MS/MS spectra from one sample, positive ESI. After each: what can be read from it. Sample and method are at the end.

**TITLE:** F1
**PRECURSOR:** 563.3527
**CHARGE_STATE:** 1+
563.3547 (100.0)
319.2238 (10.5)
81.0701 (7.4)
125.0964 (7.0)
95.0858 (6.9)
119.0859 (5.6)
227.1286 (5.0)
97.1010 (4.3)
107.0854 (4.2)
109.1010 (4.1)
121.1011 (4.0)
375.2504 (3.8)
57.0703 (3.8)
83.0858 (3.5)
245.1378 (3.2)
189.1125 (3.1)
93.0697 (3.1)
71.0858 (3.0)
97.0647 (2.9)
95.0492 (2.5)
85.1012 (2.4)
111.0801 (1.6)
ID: Ion formula probably C30H52NaO8+. Observed at 329 s.
Fragment ions: 57.0703 C4H9+; 71.0858 C5H11+; 81.0701 C6H9+; 83.0858 C6H11+; 85.1012 C6H13+; 93.0697 C7H9+; 95.0492 C6H7O+; 95.0858 C7H11+; 97.0647 C6H9O+; 97.1010 C7H13+; 107.0854 C8H11+; 109.1010 C8H13+; 111.0801 C7H11O+; 119.0859 C9H11+; 189.1125 C9H17O4+; 227.1286 C12H19O4+; 319.2238 C18H32NaO3+; 375.2504 C21H36NaO4+ loss of C9H16O4; 563.3547 C30H52NaO8+ precursor

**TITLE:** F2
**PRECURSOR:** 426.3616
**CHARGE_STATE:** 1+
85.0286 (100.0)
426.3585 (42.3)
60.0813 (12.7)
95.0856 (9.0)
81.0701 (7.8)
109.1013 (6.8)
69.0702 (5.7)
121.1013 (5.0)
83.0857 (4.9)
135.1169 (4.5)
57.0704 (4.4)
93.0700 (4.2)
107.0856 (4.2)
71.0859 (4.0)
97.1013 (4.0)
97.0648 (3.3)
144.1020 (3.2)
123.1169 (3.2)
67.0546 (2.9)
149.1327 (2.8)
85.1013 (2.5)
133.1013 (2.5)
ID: Fragments with one fitting formula: 109.1013 C8H13+, 95.0856 C7H11+, 85.0286 C4H5O2+, 81.0701 C6H9+, 69.0702 C5H9+, 60.0813 C3H10N+. Often a marker: 85.0286 (the acylcarnitine marker); isomers are possible. Formula: undetermined. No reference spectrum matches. Observed at 332 s.

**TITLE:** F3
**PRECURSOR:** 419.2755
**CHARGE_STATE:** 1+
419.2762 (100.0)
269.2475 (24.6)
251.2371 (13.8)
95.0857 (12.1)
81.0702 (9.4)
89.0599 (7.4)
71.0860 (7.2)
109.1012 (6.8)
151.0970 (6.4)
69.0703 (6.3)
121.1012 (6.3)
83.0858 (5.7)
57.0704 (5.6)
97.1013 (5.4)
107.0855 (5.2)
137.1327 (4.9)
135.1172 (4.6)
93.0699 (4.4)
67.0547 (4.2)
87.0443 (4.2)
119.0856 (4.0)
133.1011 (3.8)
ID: Ion C23H40NaO5+, likely [M+Na]+ of C23H40O5; structure open. Another ion of the same compound would help confirm this. (p = 0.85). Observed at 326 s.
Fragment ions: 57.0704 C4H9+; 67.0547 C5H7+; 69.0703 C5H9+; 71.0860 C5H11+; 81.0702 C6H9+; 83.0858 C6H11+; 87.0443 C4H7O2+; 93.0699 C7H9+; 95.0857 C7H11+; 97.1013 C7H13+; 107.0855 C8H11+; 109.1012 C8H13+; 119.0856 C9H11+; 135.1172 C10H15+; 137.1327 C10H17+; 151.0970 C6H15O4+; 251.2371 C17H31O+ loss of C6H9NaO4; 269.2475 C17H33O2+ loss of C6H7NaO3; 419.2762 C23H40NaO5+ precursor

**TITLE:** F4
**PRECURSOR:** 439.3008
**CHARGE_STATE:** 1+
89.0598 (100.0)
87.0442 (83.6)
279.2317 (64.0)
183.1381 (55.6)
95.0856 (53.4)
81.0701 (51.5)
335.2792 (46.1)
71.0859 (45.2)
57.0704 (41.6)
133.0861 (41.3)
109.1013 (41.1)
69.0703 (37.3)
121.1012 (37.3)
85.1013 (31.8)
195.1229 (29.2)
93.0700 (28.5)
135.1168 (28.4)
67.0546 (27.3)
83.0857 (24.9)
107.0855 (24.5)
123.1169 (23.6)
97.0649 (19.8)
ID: Fragments with one fitting formula: 135.1168 C10H15+, 123.1169 C9H15+, 109.1013 C8H13+, 107.0855 C8H11+, 95.0856 C7H11+, 93.0700 C7H9+, 89.0598 C4H9O2+, 87.0442 C4H7O2+, 85.1013 C6H13+, 83.0857 C6H11+, 81.0701 C6H9+, 71.0859 C5H11+, 69.0703 C5H9+, 67.0546 C5H7+, 57.0704 C4H9+. Often a marker: 89.0598 (polyethylene glycol unit); isomers are possible. Tentative formulas, best first: C20H43N2O8+ (score 0.19, explains 100%). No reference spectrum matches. Observed at 327 s.

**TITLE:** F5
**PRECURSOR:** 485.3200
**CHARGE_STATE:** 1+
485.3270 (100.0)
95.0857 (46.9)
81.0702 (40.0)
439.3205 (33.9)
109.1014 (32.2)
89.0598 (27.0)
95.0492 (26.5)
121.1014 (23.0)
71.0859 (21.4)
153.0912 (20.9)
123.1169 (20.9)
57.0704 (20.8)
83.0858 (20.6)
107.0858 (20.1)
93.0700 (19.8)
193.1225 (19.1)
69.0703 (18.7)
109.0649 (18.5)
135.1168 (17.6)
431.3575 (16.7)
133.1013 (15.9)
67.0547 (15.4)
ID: Fragments with one fitting formula: 135.1168 C10H15+, 123.1169 C9H15+, 109.1014 C8H13+, 107.0858 C8H11+, 95.0857 C7H11+, 93.0700 C7H9+, 89.0598 C4H9O2+, 83.0858 C6H11+, 81.0702 C6H9+, 71.0859 C5H11+, 69.0703 C5H9+, 67.0547 C5H7+, 57.0704 C4H9+. Often a marker: 89.0598 (polyethylene glycol unit); isomers are possible. Formula: undetermined. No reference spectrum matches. Observed at 333 s.

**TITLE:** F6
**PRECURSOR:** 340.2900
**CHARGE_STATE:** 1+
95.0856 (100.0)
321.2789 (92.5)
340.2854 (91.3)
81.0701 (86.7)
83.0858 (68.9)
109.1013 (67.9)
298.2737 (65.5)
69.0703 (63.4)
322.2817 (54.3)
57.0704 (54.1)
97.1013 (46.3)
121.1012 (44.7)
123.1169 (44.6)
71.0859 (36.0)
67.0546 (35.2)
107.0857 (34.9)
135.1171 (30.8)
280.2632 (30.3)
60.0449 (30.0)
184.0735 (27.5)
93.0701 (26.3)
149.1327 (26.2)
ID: Fragments with one fitting formula: 135.1171 C10H15+, 123.1169 C9H15+, 109.1013 C8H13+, 107.0857 C8H11+, 97.1013 C7H13+, 95.0856 C7H11+, 93.0701 C7H9+, 83.0858 C6H11+, 81.0701 C6H9+, 71.0859 C5H11+, 69.0703 C5H9+, 67.0546 C5H7+, 60.0449 C2H6NO+, 57.0704 C4H9+. Formula: undetermined. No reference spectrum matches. Observed at 333 s.

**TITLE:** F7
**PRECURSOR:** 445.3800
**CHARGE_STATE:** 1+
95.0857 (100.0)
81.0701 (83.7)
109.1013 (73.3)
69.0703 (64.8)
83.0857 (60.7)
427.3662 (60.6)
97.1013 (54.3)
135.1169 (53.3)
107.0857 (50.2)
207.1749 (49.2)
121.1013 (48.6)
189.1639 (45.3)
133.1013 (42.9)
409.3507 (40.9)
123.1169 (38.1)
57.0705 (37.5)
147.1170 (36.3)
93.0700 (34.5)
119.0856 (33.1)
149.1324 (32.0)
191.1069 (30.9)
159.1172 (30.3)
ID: Tentative formulas, best first: C28H49N2O2+ (score 0.65, explains 96%); C33H49+ (score 0.26, explains 85%). If right, neutral C28H48N2O2, [M+H]+. Assuming C28H49N2O2+: main product ions: 427.3662 C28H47N2O+, 207.1749 C14H23O+, 191.1069 C12H15O2+, 189.1639 C14H21+, 159.1172 C12H15+, 149.1324 C11H17+, 147.1170 C11H15+, 135.1169 C10H15+, 123.1169 C9H15+, 119.0856 C9H11+, 109.1013 C8H13+, 107.0857 C8H11+, 97.1013 C7H13+, 95.0857 C7H11+, 93.0700 C7H9+, 83.0857 C6H11+, 81.0701 C6H9+, 69.0703 C5H9+, 57.0705 C4H9+. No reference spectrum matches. Observed at 328 s.

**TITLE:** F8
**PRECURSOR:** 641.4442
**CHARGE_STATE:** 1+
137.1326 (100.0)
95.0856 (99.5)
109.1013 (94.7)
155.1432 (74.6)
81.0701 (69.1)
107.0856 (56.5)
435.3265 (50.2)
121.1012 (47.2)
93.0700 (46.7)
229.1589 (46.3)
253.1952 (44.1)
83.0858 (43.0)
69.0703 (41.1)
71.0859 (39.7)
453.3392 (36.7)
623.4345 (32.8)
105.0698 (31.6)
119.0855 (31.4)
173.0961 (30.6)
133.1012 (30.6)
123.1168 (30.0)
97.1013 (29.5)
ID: Ion formula probably C39H61O7+. Another ion of the same compound would help confirm this. (p = 0.87). Observed at 328 s.
Fragment ions: 69.0703 C5H9+; 71.0859 C5H11+; 81.0701 C6H9+; 83.0858 C6H11+; 93.0700 C7H9+; 95.0856 C7H11+; 97.1013 C7H13+; 105.0698 C8H9+; 107.0856 C8H11+; 109.1013 C8H13+; 119.0855 C9H11+; 123.1168 C9H15+; 137.1326 C10H17+; 155.1432 C10H19O+; 173.0961 C12H13O+; 229.1589 C16H21O+; 253.1952 C19H25+; 435.3265 C30H43O2+; 453.3392 C30H45O3+ loss of C9H16O4; 623.4345 C39H59O6+ loss of H2O

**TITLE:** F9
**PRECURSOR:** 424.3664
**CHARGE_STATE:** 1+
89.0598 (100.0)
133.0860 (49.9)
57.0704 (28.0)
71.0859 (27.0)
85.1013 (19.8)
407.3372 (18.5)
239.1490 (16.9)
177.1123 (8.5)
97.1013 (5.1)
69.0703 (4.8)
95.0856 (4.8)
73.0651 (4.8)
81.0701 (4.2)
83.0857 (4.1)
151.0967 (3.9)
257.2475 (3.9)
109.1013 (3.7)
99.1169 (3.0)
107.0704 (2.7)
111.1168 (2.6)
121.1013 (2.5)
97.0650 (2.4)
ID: Tentatively Laureth-5, CCCCCCCCCCCCOCCOCCOCCOCCOCCO or a related isomer (C22H46O6, [M+NH4]+). A better scan would help confirm this. (p = 0.55). Observed at 329 s.
Structure candidates for C22H46O6 [M+NH4]+, most likely first: Laureth-5, CCCCCCCCCCCCOCCOCCOCCOCCOCCO, p=0.31; CCCCCCCCCCC(C)OCCOCCOCCOCCOCCO, p=0.10; CCCCCCCCCC(CC)OCCOCCOCCOCCOCCO, p=0.06; CCCCCCCC(CCCC)OCCOCCOCCOCCOCCO, p=0.03; not listed, p=0.50
Fragment ions: 57.0704 C4H9+; 69.0703 C5H9+; 71.0859 C5H11+; 73.0651 C4H9O+; 81.0701 C6H9+; 83.0857 C6H11+; 85.1013 C6H13+; 95.0856 C7H11+; 97.1013 C7H13+; 239.1490 C10H23O6+ loss of C12H27N; 407.3372 C22H47O6+ loss of NH3

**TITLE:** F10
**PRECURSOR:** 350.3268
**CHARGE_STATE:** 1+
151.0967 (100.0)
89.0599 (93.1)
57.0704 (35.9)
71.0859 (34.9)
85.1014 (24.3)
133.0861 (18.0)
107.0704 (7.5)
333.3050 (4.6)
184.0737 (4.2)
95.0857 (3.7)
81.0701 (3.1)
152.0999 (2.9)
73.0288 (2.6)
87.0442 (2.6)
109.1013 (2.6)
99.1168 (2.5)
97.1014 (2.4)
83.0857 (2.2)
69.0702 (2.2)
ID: Tentatively 2-[2-(2-tridecoxyethoxy)ethoxy]ethanol, CCCCCCCCCCCCCOCCOCCOCCO or a related isomer (C19H40O4, [M+NH4]+). Likely class: Organooxygen compounds. (p = 0.58). Observed at 334 s.
Structure candidates for C19H40O4 [M+NH4]+, most likely first: 2-[2-(2-tridecoxyethoxy)ethoxy]ethanol, CCCCCCCCCCCCCOCCOCCOCCO, p=0.58; 2-[2-[2-(11-methyldodecoxy)ethoxy]ethoxy]ethanol, CC(C)CCCCCCCCCCOCCOCCOCCO, p=0.07; not listed, p=0.35
Fragment ions: 57.0704 C4H9+; 71.0859 C5H11+; 85.1014 C6H13+; 107.0704 C4H11O3+; 151.0967 C6H15O4+ loss of C13H29N

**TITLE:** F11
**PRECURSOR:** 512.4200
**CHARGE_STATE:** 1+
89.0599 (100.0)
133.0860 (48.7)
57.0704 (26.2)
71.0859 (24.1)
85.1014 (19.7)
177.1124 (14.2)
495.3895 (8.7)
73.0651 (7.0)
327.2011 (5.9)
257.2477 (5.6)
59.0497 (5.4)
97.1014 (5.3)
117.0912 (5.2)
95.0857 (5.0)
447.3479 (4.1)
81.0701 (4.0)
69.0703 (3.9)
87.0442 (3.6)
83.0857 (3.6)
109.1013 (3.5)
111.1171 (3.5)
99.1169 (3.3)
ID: Tentatively Dodecylheptaglycol, CCCCCCCCCCCCOCCOCCOCCOCCOCCOCCOCCO or a related isomer (C26H54O8, [M+NH4]+). Likely class: Organooxygen compounds. (p = 0.53). Observed at 329 s.
Structure candidates for C26H54O8 [M+NH4]+, most likely first: Dodecylheptaglycol, CCCCCCCCCCCCOCCOCCOCCOCCOCCOCCOCCO, p=0.53; not listed, p=0.47
Fragment ions: 57.0704 C4H9+; 59.0497 C3H7O+; 71.0859 C5H11+; 73.0651 C4H9O+; 81.0701 C6H9+; 85.1014 C6H13+; 89.0599 C4H9O2+; 95.0857 C7H11+; 97.1014 C7H13+; 117.0912 C6H13O2+; 177.1124 C8H17O4+; 257.2477 C16H33O2+; 327.2011 C14H31O8+ loss of C12H27N; 495.3895 C26H55O8+ loss of NH3

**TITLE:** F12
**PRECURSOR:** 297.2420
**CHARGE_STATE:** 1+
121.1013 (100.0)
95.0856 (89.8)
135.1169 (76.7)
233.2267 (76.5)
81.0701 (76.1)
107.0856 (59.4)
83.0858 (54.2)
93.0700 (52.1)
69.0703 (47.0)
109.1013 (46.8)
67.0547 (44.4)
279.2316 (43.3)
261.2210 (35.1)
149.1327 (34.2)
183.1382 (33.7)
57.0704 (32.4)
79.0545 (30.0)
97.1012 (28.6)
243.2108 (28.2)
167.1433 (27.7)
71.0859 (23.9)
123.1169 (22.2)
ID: The ion is C18H33O3+. (p = 1.00). Observed at 326 s.
Fragment ions: 57.0704 C4H9+; 67.0547 C5H7+; 69.0703 C5H9+; 71.0859 C5H11+; 79.0545 C6H7+; 81.0701 C6H9+; 83.0858 C6H11+; 93.0700 C7H9+; 95.0856 C7H11+; 97.1012 C7H13+; 107.0856 C8H11+ loss of C10H22O3; 109.1013 C8H13+ loss of C10H20O3; 123.1169 C9H15+ loss of C9H18O3; 135.1169 C10H15+ loss of C8H18O3; 149.1327 C11H17+ loss of C7H16O3; 167.1433 C11H19O+ loss of C7H14O2; 183.1382 C11H19O2+ loss of C7H14O; 233.2267 C17H29+ loss of CH2O2 + H2O; 243.2108 C18H27+ loss of 3 H2O; 261.2210 C18H29O+ loss of 2 H2O; 279.2316 C18H31O2+ loss of H2O

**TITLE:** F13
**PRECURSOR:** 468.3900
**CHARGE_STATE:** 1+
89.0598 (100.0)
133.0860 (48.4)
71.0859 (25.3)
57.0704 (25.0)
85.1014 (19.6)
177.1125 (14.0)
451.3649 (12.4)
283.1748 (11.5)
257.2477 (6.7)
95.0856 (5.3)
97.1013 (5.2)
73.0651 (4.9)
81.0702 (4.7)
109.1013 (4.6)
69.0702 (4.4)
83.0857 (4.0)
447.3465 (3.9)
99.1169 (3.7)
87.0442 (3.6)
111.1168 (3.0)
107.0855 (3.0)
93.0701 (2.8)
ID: Tentatively Hexaethylene glycol monododecyl ether, CCCCCCCCCCCCOCCOCCOCCOCCOCCOCCO or a related isomer (C24H50O7, [M+NH4]+). Likely class: Organooxygen compounds. (p = 0.56). Observed at 330 s.
Structure candidates for C24H50O7 [M+NH4]+, most likely first: Hexaethylene glycol monododecyl ether, CCCCCCCCCCCCOCCOCCOCCOCCOCCOCCO, p=0.56; not listed, p=0.44
Fragment ions: 57.0704 C4H9+; 69.0702 C5H9+; 71.0859 C5H11+; 73.0651 C4H9O+; 81.0702 C6H9+; 85.1014 C6H13+; 95.0856 C7H11+; 97.1013 C7H13+; 109.1013 C8H13+; 257.2477 C16H33O2+; 283.1748 C12H27O7+ loss of C12H27N; 451.3649 C24H51O7+ loss of NH3

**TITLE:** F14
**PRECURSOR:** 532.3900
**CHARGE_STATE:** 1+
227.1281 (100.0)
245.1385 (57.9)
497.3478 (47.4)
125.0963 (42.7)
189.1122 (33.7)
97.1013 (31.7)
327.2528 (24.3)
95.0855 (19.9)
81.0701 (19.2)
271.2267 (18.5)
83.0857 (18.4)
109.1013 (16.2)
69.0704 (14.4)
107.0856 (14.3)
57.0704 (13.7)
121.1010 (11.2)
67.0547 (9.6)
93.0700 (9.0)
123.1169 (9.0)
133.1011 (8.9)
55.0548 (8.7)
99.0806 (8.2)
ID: Fragments with one fitting formula: 123.1169 C9H15+, 109.1013 C8H13+, 107.0856 C8H11+, 97.1013 C7H13+, 95.0855 C7H11+, 93.0700 C7H9+, 83.0857 C6H11+, 81.0701 C6H9+, 69.0704 C5H9+, 67.0547 C5H7+, 57.0704 C4H9+, 55.0548 C4H7+. Formula: undetermined. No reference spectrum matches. Observed at 322 s.

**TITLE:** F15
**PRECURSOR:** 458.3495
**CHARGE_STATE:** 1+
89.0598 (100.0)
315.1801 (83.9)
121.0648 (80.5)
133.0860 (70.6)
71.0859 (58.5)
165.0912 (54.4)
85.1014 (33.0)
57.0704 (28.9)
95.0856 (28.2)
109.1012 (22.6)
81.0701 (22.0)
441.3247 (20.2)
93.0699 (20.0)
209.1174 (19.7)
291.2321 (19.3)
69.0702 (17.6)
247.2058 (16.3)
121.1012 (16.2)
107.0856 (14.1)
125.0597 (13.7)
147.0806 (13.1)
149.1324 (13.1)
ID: Tentatively CCCCCCCCCc1ccc(OCCOCCOCCOCCOCCO)cc1 or a related isomer (C25H44O6, [M+NH4]+). (p = 0.50). Observed at 324 s.
Structure candidates for C25H44O6 [M+NH4]+, most likely first: CCCCCCC(C)(C)c1ccc(OCCOCCOCCOCCOCCO)cc1, p=0.15; CCCCCCCCCc1ccc(OCCOCCOCCOCCOCCO)cc1, p=0.12; not listed, p=0.73
Fragment ions: 57.0704 C4H9+; 69.0702 C5H9+; 71.0859 C5H11+; 81.0701 C6H9+; 85.1014 C6H13+; 93.0699 C7H9+; 95.0856 C7H11+; 107.0856 C8H11+; 109.1012 C8H13+; 121.0648 C8H9O+; 125.0597 C7H9O2+; 147.0806 C10H11O+; 149.1324 C11H17+; 165.0912 C10H13O2+; 209.1174 C12H17O3+; 247.2058 C17H27O+; 315.1801 C16H27O6+ loss of C9H21N; 441.3247 C25H45O6+ loss of NH3

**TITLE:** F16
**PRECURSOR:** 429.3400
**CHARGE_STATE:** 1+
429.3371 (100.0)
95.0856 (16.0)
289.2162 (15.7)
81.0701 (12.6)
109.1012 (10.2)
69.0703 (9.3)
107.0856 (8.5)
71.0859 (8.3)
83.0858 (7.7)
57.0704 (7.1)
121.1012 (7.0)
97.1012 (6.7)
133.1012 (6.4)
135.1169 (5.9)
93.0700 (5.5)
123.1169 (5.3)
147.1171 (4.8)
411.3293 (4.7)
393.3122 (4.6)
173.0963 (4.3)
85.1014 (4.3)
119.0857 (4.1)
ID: Precursor loses H2O to 411.3293. Fragments with one fitting formula: 147.1171 C11H15+, 135.1169 C10H15+, 123.1169 C9H15+, 119.0857 C9H11+, 109.1012 C8H13+, 107.0856 C8H11+, 97.1012 C7H13+, 95.0856 C7H11+, 93.0700 C7H9+, 85.1014 C6H13+, 83.0858 C6H11+, 81.0701 C6H9+, 71.0859 C5H11+, 69.0703 C5H9+, 57.0704 C4H9+. Formula: undetermined. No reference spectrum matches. Observed at 334 s.

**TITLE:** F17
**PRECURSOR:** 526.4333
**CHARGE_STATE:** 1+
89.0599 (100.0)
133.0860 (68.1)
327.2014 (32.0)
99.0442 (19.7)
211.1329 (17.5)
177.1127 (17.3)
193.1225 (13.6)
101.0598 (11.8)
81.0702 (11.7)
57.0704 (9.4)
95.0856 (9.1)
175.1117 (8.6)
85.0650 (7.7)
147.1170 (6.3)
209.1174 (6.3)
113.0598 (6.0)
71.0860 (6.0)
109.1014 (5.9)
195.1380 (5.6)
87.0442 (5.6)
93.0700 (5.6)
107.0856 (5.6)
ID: Ion C27H60NO8+, likely [M+NH4]+ of C27H56O8; structure open. Likely class: Organooxygen compounds. (p = 0.89). Observed at 335 s.
Structure candidates for C27H56O8 [M+NH4]+, most likely first: CCCCCCCCCCCCCOCCOCCOCCOCCOCCOCCOCCO, p=0.19; CCCCCCCCCCCC(C)OCCOCCOCCOCCOCCOCCOCCO (in silico), p=0.10; not listed, p=0.71
Fragment ions: 57.0704 C4H9+; 71.0860 C5H11+; 81.0702 C6H9+; 85.0650 C5H9O+; 87.0442 C4H7O2+; 93.0700 C7H9+; 95.0856 C7H11+; 99.0442 C5H7O2+; 101.0598 C5H9O2+; 107.0856 C8H11+; 109.1014 C8H13+; 113.0598 C6H9O2+; 147.1170 C11H15+; 175.1117 C12H15O+; 193.1225 C12H17O2+; 195.1380 C12H19O2+; 209.1174 C12H17O3+; 211.1329 C12H19O3+; 327.2014 C14H31O8+ loss of C13H29N

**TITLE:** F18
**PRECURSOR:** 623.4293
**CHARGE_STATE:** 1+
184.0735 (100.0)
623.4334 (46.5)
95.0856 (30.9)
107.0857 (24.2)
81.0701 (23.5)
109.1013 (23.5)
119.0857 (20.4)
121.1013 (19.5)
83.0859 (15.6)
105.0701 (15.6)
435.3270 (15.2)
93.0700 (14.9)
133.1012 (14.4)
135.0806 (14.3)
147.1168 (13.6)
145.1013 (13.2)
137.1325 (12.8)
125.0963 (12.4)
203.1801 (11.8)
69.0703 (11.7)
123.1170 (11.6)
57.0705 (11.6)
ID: Tentative formulas, best first: C39H59O6+ (score 0.56, explains 100%). If right, neutral C39H58O6, [M+H]+. Assuming C39H59O6+: assigned ions: 435.3270 C30H43O2+, 203.1801 C15H23+, 147.1168 C11H15+, 145.1013 C11H13+, 137.1325 C10H17+, 135.0806 C9H11O+, 123.1170 C9H15+, 119.0857 C9H11+, 109.1013 C8H13+, 107.0857 C8H11+, 105.0701 C8H9+, 95.0856 C7H11+, 93.0700 C7H9+, 83.0859 C6H11+, 81.0701 C6H9+, 69.0703 C5H9+, 57.0705 C4H9+. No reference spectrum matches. Observed at 330 s.

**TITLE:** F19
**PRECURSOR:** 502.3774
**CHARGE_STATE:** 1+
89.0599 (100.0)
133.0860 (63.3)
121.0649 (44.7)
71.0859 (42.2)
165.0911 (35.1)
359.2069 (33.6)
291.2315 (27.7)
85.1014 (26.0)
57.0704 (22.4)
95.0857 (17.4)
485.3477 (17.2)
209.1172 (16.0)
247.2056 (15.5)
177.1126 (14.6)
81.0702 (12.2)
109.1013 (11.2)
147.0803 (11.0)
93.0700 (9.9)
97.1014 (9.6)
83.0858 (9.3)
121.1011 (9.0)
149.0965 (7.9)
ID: Tentatively CCCCCCCCCc1ccc(OCCOCCOCCOCCOCCOCCO)cc1 or a related isomer (C27H48O7, [M+NH4]+). (p = 0.52). Observed at 325 s.
Structure candidates for C27H48O7 [M+NH4]+, most likely first: CCCCCCCCCc1ccc(OCCOCCOCCOCCOCCOCCO)cc1, p=0.19; CCCCCCC(C)(C)c1ccc(OCCOCCOCCOCCOCCOCCO)cc1, p=0.06; CCCCCCCCCc1ccccc1OCCOCCOCCOCCOCCOCCO, p=0.03; not listed, p=0.72
Fragment ions: 57.0704 C4H9+; 71.0859 C5H11+; 81.0702 C6H9+; 83.0858 C6H11+; 85.1014 C6H13+; 93.0700 C7H9+; 95.0857 C7H11+; 97.1014 C7H13+; 109.1013 C8H13+; 121.0649 C8H9O+; 147.0803 C10H11O+; 149.0965 C10H13O+; 165.0911 C10H13O2+; 209.1172 C12H17O3+; 247.2056 C17H27O+; 359.2069 C18H31O7+ loss of C9H21N; 485.3477 C27H49O7+ loss of NH3

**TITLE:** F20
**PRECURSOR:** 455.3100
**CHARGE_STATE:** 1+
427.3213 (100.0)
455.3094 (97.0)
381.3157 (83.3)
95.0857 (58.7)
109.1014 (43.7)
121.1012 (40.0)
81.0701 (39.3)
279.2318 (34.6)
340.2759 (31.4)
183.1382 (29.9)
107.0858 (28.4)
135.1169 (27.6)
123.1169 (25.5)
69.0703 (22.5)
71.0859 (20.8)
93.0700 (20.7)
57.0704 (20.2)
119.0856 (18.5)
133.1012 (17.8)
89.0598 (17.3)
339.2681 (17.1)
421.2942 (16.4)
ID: Fragments with one fitting formula: 135.1169 C10H15+, 123.1169 C9H15+, 119.0856 C9H11+, 109.1014 C8H13+, 107.0858 C8H11+, 95.0857 C7H11+, 93.0700 C7H9+, 89.0598 C4H9O2+, 81.0701 C6H9+, 71.0859 C5H11+, 69.0703 C5H9+, 57.0704 C4H9+. Often a marker: 89.0598 (polyethylene glycol unit); isomers are possible. Tentative formulas, best first: C22H48O7P+ (score 0.20, explains 90%). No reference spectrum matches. Observed at 326 s.

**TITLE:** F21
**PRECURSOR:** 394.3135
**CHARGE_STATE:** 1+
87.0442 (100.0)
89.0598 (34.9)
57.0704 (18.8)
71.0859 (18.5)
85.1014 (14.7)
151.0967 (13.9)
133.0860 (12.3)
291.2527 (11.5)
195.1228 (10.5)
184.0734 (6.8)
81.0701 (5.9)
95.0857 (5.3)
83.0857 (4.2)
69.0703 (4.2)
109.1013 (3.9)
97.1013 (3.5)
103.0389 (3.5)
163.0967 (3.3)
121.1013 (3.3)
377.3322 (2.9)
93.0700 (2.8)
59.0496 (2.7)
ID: Fragments with one fitting formula: 95.0857 C7H11+, 89.0598 C4H9O2+, 87.0442 C4H7O2+, 85.1014 C6H13+, 81.0701 C6H9+, 71.0859 C5H11+, 57.0704 C4H9+. Often a marker: 89.0598 (polyethylene glycol unit); isomers are possible. Tentative formulas, best first: C20H44NO6+ (score 0.30, explains 97%). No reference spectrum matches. Observed at 329 s.

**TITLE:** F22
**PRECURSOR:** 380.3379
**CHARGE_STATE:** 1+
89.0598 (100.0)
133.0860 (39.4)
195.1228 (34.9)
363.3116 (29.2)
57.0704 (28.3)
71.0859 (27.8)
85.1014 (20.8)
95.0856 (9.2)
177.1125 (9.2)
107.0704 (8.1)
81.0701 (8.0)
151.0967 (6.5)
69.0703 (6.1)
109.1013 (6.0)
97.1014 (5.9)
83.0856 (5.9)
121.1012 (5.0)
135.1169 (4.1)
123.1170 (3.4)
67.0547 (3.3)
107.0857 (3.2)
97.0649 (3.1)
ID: [M+NH4]+ of C20H42O5; probably 3,6,9,12-Tetraoxatetracosan-1-ol, CCCCCCCCCCCCOCCOCCOCCOCCO or a near isomer. Likely class: Organooxygen compounds. (p = 0.78). Observed at 331 s.
Structure candidates for C20H42O5 [M+NH4]+, most likely first: 3,6,9,12-Tetraoxatetracosan-1-ol, CCCCCCCCCCCCOCCOCCOCCOCCO, p=0.78; 2-[2-[2-[2-(3-methylundecoxy)ethoxy]ethoxy]ethoxy]ethanol, CCCCCCCCC(C)CCOCCOCCOCCOCCO, p=0.06; not listed, p=0.16
Fragment ions: 57.0704 C4H9+; 69.0703 C5H9+; 71.0859 C5H11+; 81.0701 C6H9+; 83.0856 C6H11+; 85.1014 C6H13+; 95.0856 C7H11+; 97.1014 C7H13+; 107.0704 C4H11O3+; 109.1013 C8H13+; 135.1169 C10H15+; 151.0967 C6H15O4+; 195.1228 C8H19O5+ loss of C12H27N; 363.3116 C20H43O5+ loss of NH3

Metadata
Organism or sample type: Homo sapiens
Instrument: Q Exactive
Clinical group: healthy
Method: C18 positive ESI, Q Exactive
Extract: ethanol-water (9:1)
Material: vagina
Data set: Amerindians UrbanizationGradient
Keywords: feces, urine, skin, urban
